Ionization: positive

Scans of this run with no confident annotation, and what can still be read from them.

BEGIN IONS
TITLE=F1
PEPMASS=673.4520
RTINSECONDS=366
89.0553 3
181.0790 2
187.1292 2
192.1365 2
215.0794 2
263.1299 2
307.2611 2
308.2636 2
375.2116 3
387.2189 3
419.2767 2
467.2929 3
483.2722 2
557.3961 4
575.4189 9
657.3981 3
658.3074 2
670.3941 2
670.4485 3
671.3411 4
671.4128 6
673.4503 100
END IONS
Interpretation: Formula: undetermined. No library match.

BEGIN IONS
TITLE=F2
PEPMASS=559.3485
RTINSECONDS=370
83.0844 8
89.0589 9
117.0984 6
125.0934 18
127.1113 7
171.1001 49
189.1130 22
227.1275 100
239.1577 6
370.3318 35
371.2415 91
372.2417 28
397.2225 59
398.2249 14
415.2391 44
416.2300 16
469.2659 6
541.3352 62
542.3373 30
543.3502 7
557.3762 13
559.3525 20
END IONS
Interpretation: Ion formula probably C29H51O10+.
Peaks:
83.0844 C6H11+
89.0589 C4H9O2+
127.1113 C8H15O+
171.1001 C9H15O3+
227.1275 C12H19O4+
371.2415 C20H35O6+ (C9H16O4 lost)
541.3352 C29H49O9+ (H2O lost)

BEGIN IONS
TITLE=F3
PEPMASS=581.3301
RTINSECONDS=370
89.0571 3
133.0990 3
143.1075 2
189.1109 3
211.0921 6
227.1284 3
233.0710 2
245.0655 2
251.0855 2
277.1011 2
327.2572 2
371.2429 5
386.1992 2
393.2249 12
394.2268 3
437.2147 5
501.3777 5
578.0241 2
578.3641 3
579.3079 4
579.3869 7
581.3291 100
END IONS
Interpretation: Ion formula C29H50NaO10+; adduct and structure open. This scan alone may not settle the call.

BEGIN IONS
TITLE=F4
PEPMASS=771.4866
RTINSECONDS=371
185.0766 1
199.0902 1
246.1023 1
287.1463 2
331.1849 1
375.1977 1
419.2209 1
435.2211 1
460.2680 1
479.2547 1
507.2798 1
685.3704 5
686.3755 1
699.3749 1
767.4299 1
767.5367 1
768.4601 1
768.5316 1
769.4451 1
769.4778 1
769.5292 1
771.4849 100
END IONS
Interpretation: Ion formula probably C41H71O13+. This scan alone may not settle the call.

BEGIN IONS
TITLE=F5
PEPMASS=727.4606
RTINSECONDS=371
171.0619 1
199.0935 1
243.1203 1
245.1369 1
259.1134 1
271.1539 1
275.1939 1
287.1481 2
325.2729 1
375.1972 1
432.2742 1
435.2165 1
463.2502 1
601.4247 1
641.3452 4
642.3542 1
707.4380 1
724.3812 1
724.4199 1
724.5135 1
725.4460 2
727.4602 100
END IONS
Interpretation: Ion formula probably C39H67O12+. This scan alone may not settle the call.

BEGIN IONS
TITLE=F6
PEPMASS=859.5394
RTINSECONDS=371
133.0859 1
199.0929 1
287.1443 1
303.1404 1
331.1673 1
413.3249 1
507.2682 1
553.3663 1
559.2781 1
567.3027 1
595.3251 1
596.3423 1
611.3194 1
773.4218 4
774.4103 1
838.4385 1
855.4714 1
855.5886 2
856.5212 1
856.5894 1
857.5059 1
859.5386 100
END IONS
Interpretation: Ion formula probably C43H80NaO15+. This scan alone may not settle the call.

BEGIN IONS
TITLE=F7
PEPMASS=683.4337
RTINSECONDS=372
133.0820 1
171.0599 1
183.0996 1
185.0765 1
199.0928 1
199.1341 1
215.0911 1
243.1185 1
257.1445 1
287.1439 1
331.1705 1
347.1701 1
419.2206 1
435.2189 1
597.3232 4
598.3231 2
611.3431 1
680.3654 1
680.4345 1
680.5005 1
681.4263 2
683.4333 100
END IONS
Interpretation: C37H63O11+; most likely C37H62O11 as [M+H]+. No structure assigned.

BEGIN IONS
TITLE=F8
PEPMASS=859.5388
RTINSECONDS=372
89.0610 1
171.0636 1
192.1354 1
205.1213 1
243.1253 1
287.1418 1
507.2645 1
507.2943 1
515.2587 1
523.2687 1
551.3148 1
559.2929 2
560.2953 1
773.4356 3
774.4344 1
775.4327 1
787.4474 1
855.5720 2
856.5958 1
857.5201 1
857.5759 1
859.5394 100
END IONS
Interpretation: Ion formula probably C43H80NaO15+. This scan alone may not settle the call.

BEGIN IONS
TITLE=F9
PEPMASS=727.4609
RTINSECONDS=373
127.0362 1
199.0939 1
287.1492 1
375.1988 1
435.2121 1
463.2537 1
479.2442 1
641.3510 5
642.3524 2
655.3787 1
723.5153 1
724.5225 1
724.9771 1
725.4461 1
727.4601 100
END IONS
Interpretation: Ion formula probably C39H67O12+. This scan alone may not settle the call.

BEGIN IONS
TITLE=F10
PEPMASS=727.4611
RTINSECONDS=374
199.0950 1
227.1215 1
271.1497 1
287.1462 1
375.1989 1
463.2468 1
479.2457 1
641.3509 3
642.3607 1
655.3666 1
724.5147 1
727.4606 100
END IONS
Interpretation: Ion formula probably C39H67O12+. This scan alone may not settle the call.
Peaks:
199.0950 C10H15O4+
375.1989 C18H31O8+
479.2457 C22H39O11+
641.3509 C33H53O12+ (C6H14 lost)
642.3607 C33H54O12+•
655.3666 C34H55O12+ (C5H12 lost)
727.4606 C39H67O12+ (precursor)

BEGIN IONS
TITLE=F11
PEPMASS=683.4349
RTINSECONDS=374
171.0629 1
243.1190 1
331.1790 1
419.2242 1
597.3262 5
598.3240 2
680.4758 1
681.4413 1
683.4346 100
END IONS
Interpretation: [M+H]+ of C37H62O11; best candidate, uncertain: Dereplicator Identification - 26-deoxylaidlomycin, CCC(=O)OC(C(C)C(=O)O)C(C)C1OC2(CCC(C)(C3CCC(C)(C4OC(C5OC(C)(O)C(C)CC5C)CC4C)O3)O2)CC(O)C1C. This scan alone may not settle the call.
Peaks:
419.2242 C20H35O9+
597.3262 C31H49O11+ (C6H14 lost)
683.4346 C37H63O11+ (precursor)
Structure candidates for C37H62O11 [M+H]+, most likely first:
Dereplicator Identification - 26-deoxylaidlomycin, CCC(=O)OC(C(C)C(=O)O)C(C)C1OC2(CCC(C)(C3CCC(C)(C4OC(C5OC(C)(O)C(C)CC5C)CC4C)O3)O2)CC(O)C1C: 63%
something else: 37%

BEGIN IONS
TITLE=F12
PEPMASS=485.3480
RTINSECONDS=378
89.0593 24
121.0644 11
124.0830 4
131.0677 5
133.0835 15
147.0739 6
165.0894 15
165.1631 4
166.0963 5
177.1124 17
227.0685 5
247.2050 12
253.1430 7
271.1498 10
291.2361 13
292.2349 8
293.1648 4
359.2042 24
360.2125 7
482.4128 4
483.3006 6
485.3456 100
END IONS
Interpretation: Ion formula C27H49O7+; adduct and structure open. This scan alone may not settle the call.

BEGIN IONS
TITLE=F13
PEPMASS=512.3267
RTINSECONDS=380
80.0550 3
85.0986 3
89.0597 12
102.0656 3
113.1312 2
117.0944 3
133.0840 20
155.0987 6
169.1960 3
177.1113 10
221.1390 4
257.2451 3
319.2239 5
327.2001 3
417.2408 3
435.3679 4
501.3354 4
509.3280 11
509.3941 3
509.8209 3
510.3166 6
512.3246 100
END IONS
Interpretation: Low-mass fragments fit 113.1312 C8H17+, 102.0656 C3H8N3O+, 89.0597 C4H9O2+. Often a marker: 89.0597 (polyethylene glycol unit); isomers are possible. Formula: undetermined. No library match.

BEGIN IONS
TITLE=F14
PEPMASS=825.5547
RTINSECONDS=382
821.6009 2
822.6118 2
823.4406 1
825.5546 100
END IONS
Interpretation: Ion formula probably C40H82NaO15+. This ion alone may not settle the call.

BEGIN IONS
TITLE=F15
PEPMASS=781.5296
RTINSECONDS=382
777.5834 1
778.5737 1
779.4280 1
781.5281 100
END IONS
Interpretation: Ion formula probably C38H78NaO14+. This ion alone may not settle the call.
